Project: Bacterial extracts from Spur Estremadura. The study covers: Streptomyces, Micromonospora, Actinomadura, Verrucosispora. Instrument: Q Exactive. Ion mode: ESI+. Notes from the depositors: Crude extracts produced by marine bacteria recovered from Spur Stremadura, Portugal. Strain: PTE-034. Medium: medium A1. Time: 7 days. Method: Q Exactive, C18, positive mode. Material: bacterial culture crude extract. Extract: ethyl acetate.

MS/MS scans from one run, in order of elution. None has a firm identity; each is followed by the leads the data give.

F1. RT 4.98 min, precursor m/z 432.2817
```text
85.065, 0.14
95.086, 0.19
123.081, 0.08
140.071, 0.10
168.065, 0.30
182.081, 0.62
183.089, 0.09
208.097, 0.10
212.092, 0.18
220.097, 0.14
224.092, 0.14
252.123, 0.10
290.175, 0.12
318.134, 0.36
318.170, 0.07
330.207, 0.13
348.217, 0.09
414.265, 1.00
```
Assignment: Fragments with one fitting formula: 95.086 C7H11+, 85.065 C5H9O+.

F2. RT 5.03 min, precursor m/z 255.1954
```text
81.070, 0.42 "C6H9+"
93.070, 0.21 "C7H9+"
95.086, 0.27 "C7H11+"
97.065, 0.26 "C6H9O+"
107.086, 0.26 "C8H11+"
109.102, 0.39 "C8H13+"
111.117, 0.40 "C8H15+"
121.101, 0.35 "C9H13+"
133.101, 0.17 "C10H13+"
135.117, 0.17 "C10H15+"
139.112, 0.26 "C9H15O+"
149.133, 0.36 "C11H17+"
154.005, 0.66
159.116, 0.19 "C12H15+"
172.016, 0.19
196.006, 1.00
210.022, 0.80
237.102, 0.35
```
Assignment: Ion formula C15H27O3+; adduct and structure open.

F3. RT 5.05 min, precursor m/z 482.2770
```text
93.070, 0.07 "C7H9+"
95.086, 0.05 "C7H11+"
107.086, 0.05 "C8H11+"
109.101, 0.17 "C8H13+"
135.117, 0.04 "C10H15+"
151.112, 0.05 "C10H15O+"
182.081, 0.28 "C9H12NO3+"
197.068, 0.05
198.076, 1.00 "C9H12NO4+"
212.092, 0.58 "C10H14NO4+"
252.123, 0.06 "C13H18NO4+"
254.102, 0.10 "C12H16NO5+"
402.229, 0.04 "C23H32NO5+"
420.238, 0.07 "C23H34NO6+"
428.243, 0.08 "C25H34NO5+"
441.297, 0.07
446.254, 0.11 "C25H36NO6+"
464.264, 0.26 "C25H38NO7+"
```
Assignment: Tentative composition C25H40NO8+.
